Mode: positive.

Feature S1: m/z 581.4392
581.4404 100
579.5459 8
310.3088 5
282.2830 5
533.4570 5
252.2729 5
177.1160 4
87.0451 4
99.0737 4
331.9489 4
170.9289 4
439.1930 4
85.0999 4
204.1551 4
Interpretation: Tentative composition C32H62NaO7+. This scan alone may not settle the call. Eluted at 9.2 min.

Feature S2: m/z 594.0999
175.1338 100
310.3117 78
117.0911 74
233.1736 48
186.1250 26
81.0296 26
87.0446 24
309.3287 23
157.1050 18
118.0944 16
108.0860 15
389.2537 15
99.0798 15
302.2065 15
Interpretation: By mass alone: 117.0911 C6H13O2+, 87.0446 C4H7O2+. Eluted at 9.2 min.

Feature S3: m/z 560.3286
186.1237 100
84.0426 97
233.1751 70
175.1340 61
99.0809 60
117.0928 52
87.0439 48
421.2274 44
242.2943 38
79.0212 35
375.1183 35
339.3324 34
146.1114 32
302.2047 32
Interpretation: By mass alone: 99.0809 C6H11O+, 87.0439 C4H7O2+. Eluted at 8.9 min.

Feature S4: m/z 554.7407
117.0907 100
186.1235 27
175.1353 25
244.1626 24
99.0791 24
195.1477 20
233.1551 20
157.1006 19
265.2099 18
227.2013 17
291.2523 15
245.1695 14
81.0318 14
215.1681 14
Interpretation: By mass alone: 157.1006 C12H13+. Eluted at 8.8 min.

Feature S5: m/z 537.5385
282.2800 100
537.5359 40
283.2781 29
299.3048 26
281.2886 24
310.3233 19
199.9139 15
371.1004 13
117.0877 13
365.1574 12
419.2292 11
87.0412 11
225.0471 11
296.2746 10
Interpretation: Tentative composition C34H69N2O2+. This scan alone may not settle the call. Eluted at 8.9 min.

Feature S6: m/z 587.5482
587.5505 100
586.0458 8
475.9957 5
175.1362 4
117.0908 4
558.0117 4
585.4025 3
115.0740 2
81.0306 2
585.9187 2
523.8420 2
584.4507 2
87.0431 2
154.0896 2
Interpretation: Ion formula C36H72N2NaO2+; adduct and structure open. This ion alone may not settle the call. Eluted at 9.0 min.

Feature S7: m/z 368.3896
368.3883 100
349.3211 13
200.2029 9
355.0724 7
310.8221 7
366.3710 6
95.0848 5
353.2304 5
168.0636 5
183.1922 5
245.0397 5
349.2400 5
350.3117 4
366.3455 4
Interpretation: Ion formula C24H50NO+; adduct and structure open. This scan alone may not settle the call. Eluted at 8.8 min.

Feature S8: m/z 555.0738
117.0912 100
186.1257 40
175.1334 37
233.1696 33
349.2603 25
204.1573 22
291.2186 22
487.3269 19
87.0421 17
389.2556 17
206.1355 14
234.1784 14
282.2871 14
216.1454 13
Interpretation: By mass alone: 117.0912 C6H13O2+. Eluted at 8.8 min.

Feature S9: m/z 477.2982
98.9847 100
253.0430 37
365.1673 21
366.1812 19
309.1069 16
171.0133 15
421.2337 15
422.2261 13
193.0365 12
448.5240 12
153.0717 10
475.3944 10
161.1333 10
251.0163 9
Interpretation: Tentative composition C24H46O7P+. Estimated probability 0.60. Eluted at 8.9 min.
Peak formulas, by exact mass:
  m/z 98.9847 H4O4P+
  m/z 421.2337 C20H38O7P+ (loss of C4H8)

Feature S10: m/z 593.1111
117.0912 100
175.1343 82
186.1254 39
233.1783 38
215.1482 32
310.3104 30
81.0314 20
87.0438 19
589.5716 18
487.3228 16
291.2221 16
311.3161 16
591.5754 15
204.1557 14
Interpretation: By mass alone: 117.0912 C6H13O2+, 87.0438 C4H7O2+. Eluted at 9.2 min.

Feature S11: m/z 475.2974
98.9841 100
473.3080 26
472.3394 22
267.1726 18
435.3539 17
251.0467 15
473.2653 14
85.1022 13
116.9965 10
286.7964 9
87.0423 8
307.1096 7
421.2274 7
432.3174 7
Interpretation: Tentative composition C28H44O4P+. This scan alone may not settle the call. Estimated probability 0.88. Eluted at 9.0 min.
Peak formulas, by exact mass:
  m/z 98.9841 H4O4P+
  m/z 251.0467 C12H12O4P+
  m/z 307.1096 C16H20O4P+ (loss of C12H24)
Chance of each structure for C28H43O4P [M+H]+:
  CC(C)(C)CC(C)(C)c1ccc(OP(=O)(O)Oc2ccc(C(C)(C)CC(C)(C)C)cc2)cc1, p=0.12
  bis(2,4-ditert-butylphenyl) hydrogen phosphate, CC(C)(C)c1ccc(OP(=O)(O)Oc2ccc(C(C)(C)C)cc2C(C)(C)C)c(C(C)(C)C)c1, p=0.04
  other, p=0.84

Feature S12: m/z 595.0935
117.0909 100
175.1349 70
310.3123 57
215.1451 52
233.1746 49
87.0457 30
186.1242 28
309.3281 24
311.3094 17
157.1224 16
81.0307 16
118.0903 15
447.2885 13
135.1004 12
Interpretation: By mass alone: 157.1224 C9H17O2+, 135.1004 C6H15O3+. Eluted at 9.1 min.

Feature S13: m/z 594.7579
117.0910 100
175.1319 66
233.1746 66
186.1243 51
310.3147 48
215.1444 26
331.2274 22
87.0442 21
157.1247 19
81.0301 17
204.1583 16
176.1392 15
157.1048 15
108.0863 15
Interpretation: By mass alone: 117.0910 C6H13O2+, 87.0442 C4H7O2+. Eluted at 9.1 min.

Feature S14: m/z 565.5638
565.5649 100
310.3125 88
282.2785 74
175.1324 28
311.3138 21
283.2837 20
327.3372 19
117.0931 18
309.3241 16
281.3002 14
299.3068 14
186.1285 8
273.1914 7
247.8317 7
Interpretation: Ion formula C36H73N2O2+; adduct and structure open. This scan alone may not settle the call. Eluted at 8.9 min.

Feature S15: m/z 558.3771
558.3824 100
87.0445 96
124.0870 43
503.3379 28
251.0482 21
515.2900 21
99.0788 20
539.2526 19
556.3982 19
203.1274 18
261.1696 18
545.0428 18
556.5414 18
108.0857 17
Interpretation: By mass alone: 87.0445 C4H7O2+. Ranked ion formulas (unconfirmed): C33H52NO6+, score 0.14. Eluted at 9.1 min.

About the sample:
Species: Homo sapiens
Mass spectrometer: maXis
Study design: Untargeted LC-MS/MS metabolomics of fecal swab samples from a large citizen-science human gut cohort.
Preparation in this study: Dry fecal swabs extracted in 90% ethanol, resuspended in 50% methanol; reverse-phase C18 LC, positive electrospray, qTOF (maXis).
Clinical group: healthy
Extract: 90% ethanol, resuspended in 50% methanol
Material: feces
Study: AmericanGut3K dataset
MassIVE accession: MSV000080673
